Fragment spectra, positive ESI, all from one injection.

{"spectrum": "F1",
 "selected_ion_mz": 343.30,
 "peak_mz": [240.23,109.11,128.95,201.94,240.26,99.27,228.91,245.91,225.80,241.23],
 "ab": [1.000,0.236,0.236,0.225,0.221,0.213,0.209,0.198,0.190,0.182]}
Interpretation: Best ion formula, uncertain: C19H39N2O3+. This scan alone may not settle the call. Elutes at 5.4 min.

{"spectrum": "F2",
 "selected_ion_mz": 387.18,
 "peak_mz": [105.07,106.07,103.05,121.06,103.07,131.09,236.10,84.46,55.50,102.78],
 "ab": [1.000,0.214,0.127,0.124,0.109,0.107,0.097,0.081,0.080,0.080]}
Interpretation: Best ion formula, uncertain: C22H27O6+. This scan alone may not settle the call. Elutes at 5.7 min.
Chance of each structure for C22H26O6 [M+H]+: Cc1ccc(C2OC3COC(c4ccc(C)cc4)OC3C(C(O)CO)O2)cc1, p=24% | Cc1ccc(C2OC3COC(c4ccccc4C)OC3C(C(O)CO)O2)cc1, p=4% | Cc1cccc(C2OC3COC(c4cccc(C)c4)OC3C(C(O)CO)O2)c1, p=4% | none of these, p=68%

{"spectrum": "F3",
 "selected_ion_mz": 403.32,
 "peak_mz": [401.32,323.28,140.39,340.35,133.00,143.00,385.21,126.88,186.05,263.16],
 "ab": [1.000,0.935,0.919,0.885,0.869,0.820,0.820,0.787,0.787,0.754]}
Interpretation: Best ion formula, uncertain: C26H43O3+. The call may need more than this one scan. Elutes at 7.9 min.

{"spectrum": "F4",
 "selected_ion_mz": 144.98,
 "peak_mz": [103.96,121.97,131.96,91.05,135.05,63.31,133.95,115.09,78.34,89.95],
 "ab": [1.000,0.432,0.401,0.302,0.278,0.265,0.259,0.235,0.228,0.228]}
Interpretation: Best ion formula, uncertain: C5H2N2NaS+. The call may need more than this one scan. Elutes at 8.2 min.

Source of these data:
Source given for the study: Actinomyces
Instrument: maXis
Data set: ICBG Stuffs Upload
